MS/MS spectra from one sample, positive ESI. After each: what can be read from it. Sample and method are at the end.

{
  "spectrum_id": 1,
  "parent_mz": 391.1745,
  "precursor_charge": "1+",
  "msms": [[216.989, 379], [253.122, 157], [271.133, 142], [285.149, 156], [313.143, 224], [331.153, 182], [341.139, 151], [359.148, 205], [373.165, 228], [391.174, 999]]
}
Likely formula C21H26O7 ([M+H]+, ion C21H27O7+). Confidence 0.82. Retention time: 460 s.
Structure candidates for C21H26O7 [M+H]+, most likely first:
COC1=CC(O)C2CC3OC(=O)CC4C(C)=C(OC)C(=O)C(C2(C)C1=O)C34C 8%
Salvinorin B, COC(=O)C1CC(O)C(=O)C2C1(C)CCC1C(=O)OC(c3ccoc3)CC12C 6%
none of these 86%
Peak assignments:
253.122 = C17H17O2+
271.133 = C17H19O3+
285.149 = C18H21O3+
313.143 = C19H21O4+ loss of C2H6O3
341.139 = C20H21O5+ loss of CH6O2
373.165 = C21H25O6+ loss of H2O
391.174 = C21H27O7+ (precursor)

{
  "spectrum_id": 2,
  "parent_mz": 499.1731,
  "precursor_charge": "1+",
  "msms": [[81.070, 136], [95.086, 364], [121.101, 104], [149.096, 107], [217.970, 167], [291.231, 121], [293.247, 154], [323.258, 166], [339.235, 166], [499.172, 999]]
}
Low-mass fragments fit 149.096 C10H13O+, 121.101 C9H13+, 95.086 C7H11+, 81.070 C6H9+. Formula: undetermined. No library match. Retention time: 462 s.

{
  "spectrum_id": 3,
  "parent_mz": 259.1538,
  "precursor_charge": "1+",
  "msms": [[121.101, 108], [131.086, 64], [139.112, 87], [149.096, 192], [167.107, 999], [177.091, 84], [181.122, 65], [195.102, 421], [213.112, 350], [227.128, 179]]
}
[M+H]+ of C13H22O5; a weak lead is dimethyl 4-oxoundecanedioate, COC(=O)CCCCCCC(=O)CCC(=O)OC or something close to it. Confidence 0.51. Retention time: 464 s.
Peak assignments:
121.101 = C9H13+
131.086 = C10H11+
139.112 = C9H15O+
149.096 = C10H13O+
167.107 = C10H15O2+ loss of C3H8O3
177.091 = C11H13O2+ loss of C2H10O3
181.122 = C11H17O2+ loss of C2H6O3
195.102 = C11H15O3+ loss of C2H8O2
213.112 = C11H17O4+ loss of C2H6O
227.128 = C12H19O4+ loss of CH4O

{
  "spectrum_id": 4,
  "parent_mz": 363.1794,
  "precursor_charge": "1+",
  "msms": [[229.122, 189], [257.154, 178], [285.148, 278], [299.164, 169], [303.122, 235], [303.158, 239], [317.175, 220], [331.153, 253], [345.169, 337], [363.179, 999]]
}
Likely formula C20H26O6 ([M+H]+, ion C20H27O6+). Confidence 0.88. Retention time: 466 s.
Peak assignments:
229.122 = C15H17O2+
257.154 = C17H21O2+
285.148 = C18H21O3+ loss of C2H6O3
317.175 = C19H25O4+ loss of CH2O2
345.169 = C20H25O5+ loss of H2O
363.179 = C20H27O6+ (precursor)

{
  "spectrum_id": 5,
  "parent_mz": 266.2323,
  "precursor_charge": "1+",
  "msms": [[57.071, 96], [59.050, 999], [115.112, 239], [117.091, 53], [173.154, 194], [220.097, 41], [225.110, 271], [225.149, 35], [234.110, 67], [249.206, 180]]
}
[M+NH4]+ of C13H28O4; a weak lead is 3-[3-(3-butoxypropoxy)propoxy]propan-1-ol, CCCCOCCCOCCCOCCCO or something close to it. Likely class: Organooxygen compounds. Confidence 0.57. Retention time: 467 s.
Structure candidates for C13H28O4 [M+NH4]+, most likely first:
3-[3-(3-butoxypropoxy)propoxy]propan-1-ol, CCCCOCCCOCCCOCCCO 19%
Tri(propylene glycol) butyl ether, CCCCOCC(C)OCC(C)OCC(C)O 6%
none of these 75%
Peak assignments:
57.071 = C4H9+
59.050 = C3H7O+
115.112 = C7H15O+
117.091 = C6H13O2+
173.154 = C10H21O2+ loss of C3H11NO2
249.206 = C13H29O4+ loss of NH3

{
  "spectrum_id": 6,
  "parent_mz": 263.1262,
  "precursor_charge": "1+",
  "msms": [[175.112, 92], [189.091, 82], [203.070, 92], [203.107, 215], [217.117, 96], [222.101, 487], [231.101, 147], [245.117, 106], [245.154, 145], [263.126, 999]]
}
Best ion formula, uncertain: C13H20NaO4+. This ion alone may not settle the call. Retention time: 468 s.

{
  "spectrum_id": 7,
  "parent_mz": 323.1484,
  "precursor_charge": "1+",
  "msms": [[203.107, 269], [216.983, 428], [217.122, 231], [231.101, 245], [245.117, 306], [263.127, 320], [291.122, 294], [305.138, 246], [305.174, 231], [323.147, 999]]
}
Precursor loses H2O to 305.138, CH4O to 291.122, C2H4O2 to 263.127. Formula: undetermined. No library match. Retention time: 470 s.

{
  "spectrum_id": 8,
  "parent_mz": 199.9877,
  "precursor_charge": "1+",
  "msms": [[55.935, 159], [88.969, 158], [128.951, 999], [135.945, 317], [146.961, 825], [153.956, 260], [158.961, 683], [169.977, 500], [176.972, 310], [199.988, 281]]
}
Likely inorganic or metal-containing ion. Confidence 0.80. Retention time: 471 s.

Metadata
Source given for the study: environmental samples
Extract: PPL solid-phase extraction
Method: laboratory 8
Material: algae extract 15% in marine DOM
Dataset: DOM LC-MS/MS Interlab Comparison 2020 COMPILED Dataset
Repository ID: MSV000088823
